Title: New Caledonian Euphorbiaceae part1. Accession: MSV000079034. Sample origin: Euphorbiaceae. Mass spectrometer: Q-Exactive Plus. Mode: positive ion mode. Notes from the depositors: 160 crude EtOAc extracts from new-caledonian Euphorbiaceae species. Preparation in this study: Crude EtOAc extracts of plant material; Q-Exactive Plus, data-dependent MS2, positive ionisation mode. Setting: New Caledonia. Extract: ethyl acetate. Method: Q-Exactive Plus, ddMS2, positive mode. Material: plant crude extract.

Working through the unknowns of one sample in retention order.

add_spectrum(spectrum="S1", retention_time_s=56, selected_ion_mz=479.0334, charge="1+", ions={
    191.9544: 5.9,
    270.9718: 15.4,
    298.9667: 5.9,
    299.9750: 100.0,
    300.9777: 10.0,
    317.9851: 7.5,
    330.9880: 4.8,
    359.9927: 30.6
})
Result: Likely inorganic or metal-containing ion.

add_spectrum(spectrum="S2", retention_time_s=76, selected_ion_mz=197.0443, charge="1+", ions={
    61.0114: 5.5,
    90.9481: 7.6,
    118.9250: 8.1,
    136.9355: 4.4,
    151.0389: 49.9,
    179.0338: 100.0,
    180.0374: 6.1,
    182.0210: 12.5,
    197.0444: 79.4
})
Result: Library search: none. Formula: undetermined.

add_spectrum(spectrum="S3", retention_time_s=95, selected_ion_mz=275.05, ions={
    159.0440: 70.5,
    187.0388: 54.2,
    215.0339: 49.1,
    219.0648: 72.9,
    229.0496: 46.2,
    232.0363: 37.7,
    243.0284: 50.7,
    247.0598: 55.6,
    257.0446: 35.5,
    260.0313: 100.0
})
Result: Reads as calcium adduct ion (CaC9H17NO4S+).

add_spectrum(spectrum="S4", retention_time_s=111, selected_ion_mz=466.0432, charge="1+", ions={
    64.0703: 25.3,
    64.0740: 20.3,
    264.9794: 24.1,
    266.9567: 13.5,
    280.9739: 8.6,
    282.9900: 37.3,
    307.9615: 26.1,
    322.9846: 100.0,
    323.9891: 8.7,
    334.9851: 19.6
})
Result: Likely inorganic or metal-containing ion.

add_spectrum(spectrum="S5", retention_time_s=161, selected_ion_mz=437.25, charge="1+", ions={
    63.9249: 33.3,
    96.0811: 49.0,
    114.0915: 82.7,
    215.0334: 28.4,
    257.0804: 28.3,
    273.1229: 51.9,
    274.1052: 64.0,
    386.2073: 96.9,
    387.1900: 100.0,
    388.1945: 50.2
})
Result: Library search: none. Formula: undetermined. Small ions: 114.0915 C6H12NO+, 96.0811 C6H10N+.

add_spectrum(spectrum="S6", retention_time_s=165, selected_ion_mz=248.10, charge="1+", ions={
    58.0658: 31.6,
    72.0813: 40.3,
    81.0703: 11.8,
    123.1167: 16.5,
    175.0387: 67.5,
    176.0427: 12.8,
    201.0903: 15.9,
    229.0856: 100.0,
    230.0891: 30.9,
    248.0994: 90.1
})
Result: [M+H]+ of C14H14O4; best candidate, uncertain: Marmesin, CC(C)(O)C1Cc2cc3ccc(=O)oc3cc2O1. What was isolated is the M+1 isotope of that ion.

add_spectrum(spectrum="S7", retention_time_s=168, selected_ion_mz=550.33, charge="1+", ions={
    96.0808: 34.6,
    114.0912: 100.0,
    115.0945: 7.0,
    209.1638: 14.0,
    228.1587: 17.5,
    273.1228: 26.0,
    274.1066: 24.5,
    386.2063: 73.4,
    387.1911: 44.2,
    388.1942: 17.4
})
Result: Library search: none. Formula: undetermined. Small ions: 114.0912 C6H12NO+, 96.0808 C6H10N+.

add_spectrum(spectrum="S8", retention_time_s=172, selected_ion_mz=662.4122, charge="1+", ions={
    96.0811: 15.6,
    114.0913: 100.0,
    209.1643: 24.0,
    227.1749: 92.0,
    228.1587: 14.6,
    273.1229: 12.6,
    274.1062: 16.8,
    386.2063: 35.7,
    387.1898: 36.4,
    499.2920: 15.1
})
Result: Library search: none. Formula: undetermined. Small ions: 114.0913 C6H12NO+, 96.0811 C6H10N+.

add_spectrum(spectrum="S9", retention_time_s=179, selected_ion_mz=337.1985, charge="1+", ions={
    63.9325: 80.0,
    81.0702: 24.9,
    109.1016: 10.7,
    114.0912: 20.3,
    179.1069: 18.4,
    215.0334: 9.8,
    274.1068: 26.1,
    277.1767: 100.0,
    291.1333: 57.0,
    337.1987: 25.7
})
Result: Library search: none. Formula: undetermined. Small ions: 114.0912 C6H12NO+, 109.1016 C8H13+, 81.0702 C6H9+.

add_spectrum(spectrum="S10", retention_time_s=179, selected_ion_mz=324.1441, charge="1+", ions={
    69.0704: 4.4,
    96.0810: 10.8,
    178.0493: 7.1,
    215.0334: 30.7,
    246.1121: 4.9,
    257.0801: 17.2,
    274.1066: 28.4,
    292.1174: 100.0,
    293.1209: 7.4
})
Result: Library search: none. Formula: undetermined. Small ions: 96.0810 C6H10N+.

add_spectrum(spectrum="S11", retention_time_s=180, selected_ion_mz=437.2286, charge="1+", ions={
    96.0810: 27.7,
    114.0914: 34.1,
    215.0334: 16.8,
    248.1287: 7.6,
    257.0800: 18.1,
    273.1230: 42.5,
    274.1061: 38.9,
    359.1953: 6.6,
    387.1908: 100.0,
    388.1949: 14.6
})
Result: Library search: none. Formula: undetermined. Small ions: 114.0914 C6H12NO+, 96.0810 C6H10N+.

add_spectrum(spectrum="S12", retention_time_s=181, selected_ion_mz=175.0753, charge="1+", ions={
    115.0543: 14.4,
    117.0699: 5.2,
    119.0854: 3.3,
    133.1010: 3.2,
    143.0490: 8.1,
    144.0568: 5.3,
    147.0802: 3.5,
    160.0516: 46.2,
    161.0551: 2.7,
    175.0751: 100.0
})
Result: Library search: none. Formula: undetermined. Small ions: 147.0802 C10H11O+, 119.0854 C9H11+, 117.0699 C9H9+, 115.0543 C9H7+.

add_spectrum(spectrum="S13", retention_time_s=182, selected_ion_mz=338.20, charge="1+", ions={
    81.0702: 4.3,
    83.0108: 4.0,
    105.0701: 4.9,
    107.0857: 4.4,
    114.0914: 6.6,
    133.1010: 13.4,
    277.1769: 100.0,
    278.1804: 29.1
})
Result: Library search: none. Formula: undetermined. Small ions: 133.1010 C10H13+, 114.0914 C6H12NO+.

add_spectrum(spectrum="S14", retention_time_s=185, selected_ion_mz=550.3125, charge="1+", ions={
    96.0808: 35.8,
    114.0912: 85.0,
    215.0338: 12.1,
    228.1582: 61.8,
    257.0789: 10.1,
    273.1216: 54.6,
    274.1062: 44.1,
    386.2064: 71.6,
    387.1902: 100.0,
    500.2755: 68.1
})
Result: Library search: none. Formula: undetermined. Small ions: 114.0912 C6H12NO+, 96.0808 C6H10N+.

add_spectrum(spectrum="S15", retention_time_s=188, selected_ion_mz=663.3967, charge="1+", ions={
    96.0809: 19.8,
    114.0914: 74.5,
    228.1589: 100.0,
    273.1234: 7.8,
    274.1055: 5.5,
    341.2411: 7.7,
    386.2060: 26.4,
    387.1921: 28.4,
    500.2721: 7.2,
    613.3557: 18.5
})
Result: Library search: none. Formula: undetermined. Small ions: 114.0914 C6H12NO+, 96.0809 C6H10N+.

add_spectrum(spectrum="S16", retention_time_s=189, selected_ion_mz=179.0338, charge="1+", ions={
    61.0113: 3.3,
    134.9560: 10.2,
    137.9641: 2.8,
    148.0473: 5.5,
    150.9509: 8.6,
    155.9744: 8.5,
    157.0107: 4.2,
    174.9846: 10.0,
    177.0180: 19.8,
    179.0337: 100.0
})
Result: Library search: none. Formula: undetermined.

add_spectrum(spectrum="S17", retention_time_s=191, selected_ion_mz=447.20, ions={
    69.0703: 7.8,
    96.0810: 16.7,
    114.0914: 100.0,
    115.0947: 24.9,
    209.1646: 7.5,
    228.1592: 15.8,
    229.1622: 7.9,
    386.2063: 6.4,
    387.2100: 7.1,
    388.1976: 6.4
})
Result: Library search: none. Formula: undetermined. Small ions: 114.0914 C6H12NO+, 96.0810 C6H10N+, 69.0703 C5H9+.

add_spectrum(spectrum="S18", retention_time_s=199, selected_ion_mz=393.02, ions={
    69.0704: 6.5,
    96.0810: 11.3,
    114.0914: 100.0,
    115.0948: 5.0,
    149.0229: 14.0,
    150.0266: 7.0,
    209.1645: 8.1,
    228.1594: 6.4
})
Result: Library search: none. Formula: undetermined. Small ions: 114.0914 C6H12NO+, 96.0810 C6H10N+, 69.0704 C5H9+.

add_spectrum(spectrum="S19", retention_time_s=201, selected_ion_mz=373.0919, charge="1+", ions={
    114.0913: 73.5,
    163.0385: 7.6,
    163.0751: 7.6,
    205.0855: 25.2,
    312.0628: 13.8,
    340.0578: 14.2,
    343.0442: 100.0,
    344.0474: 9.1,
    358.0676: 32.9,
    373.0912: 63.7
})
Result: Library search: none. Formula: undetermined. Small ions: 114.0913 C6H12NO+.

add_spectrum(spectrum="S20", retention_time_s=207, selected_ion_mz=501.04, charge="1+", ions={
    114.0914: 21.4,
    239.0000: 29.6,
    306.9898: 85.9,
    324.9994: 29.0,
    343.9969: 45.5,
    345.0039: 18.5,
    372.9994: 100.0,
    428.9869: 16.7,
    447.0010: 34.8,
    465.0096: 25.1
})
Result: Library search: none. Formula: undetermined. Small ions: 114.0914 C6H12NO+.

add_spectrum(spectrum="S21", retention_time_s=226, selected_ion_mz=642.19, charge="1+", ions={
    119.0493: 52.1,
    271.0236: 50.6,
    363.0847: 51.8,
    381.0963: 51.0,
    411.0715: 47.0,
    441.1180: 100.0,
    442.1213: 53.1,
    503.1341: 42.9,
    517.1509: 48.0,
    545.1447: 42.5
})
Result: Ion C32H33O14+, likely [M+H]+ of C32H32O14; structure open. What was isolated is the M+1 isotope of that ion.

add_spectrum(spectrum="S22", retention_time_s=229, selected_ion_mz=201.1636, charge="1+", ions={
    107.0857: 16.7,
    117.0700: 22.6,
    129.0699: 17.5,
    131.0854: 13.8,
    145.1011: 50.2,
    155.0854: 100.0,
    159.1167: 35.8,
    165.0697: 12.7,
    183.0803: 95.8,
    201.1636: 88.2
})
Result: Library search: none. Formula: undetermined. Small ions: 159.1167 C12H15+, 145.1011 C11H13+, 131.0854 C10H11+, 129.0699 C10H9+, 117.0700 C9H9+, 107.0857 C8H11+.

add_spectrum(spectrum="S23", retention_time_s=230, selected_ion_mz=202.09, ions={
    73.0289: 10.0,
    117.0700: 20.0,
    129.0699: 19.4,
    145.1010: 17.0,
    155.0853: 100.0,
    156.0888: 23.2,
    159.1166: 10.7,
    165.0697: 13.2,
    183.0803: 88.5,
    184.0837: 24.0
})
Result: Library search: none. Formula: undetermined. Small ions: 73.0289 C3H5O2+.

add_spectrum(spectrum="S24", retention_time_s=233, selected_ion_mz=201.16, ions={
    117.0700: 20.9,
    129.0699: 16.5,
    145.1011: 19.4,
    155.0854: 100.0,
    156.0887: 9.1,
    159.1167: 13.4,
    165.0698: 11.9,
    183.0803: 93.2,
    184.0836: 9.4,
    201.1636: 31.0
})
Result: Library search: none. Formula: undetermined.

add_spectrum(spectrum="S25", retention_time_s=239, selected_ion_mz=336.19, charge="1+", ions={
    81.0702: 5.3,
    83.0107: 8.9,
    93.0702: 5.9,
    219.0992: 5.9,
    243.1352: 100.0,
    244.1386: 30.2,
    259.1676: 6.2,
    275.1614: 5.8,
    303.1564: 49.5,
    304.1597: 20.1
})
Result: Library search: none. Formula: undetermined. Small ions: 93.0702 C7H9+, 81.0702 C6H9+.

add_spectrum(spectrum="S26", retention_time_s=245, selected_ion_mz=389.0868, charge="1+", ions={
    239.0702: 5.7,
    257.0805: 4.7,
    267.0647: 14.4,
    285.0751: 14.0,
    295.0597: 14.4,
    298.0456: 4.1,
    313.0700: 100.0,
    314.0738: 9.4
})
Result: Likely metal adduct ion.

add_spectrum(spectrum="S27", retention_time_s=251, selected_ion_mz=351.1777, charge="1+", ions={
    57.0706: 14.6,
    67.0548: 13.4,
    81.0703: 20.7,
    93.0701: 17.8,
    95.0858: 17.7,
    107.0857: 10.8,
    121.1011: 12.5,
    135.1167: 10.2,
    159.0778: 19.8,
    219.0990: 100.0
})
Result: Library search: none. Formula: undetermined. Small ions: 135.1167 C10H15+, 121.1011 C9H13+, 107.0857 C8H11+, 95.0858 C7H11+, 93.0701 C7H9+, 81.0703 C6H9+, 67.0548 C5H7+.

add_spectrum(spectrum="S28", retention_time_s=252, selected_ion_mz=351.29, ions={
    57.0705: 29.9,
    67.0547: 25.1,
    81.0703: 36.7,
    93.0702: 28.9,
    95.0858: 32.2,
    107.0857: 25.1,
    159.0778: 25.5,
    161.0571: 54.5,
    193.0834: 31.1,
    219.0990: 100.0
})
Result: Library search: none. Formula: undetermined. Small ions: 107.0857 C8H11+, 95.0858 C7H11+, 93.0702 C7H9+, 81.0703 C6H9+, 67.0547 C5H7+.

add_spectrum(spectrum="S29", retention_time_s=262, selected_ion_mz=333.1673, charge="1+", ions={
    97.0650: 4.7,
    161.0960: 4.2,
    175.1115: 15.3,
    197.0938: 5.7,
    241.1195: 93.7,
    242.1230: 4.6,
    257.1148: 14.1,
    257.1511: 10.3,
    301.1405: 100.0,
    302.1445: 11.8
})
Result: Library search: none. Formula: undetermined.

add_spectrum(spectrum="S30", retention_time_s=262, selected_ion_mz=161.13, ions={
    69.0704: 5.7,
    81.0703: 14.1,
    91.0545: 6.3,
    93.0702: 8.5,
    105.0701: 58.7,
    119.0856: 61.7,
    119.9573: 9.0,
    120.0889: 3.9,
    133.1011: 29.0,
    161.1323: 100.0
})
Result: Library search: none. Formula: undetermined. Small ions: 81.0703 C6H9+, 69.0704 C5H9+.
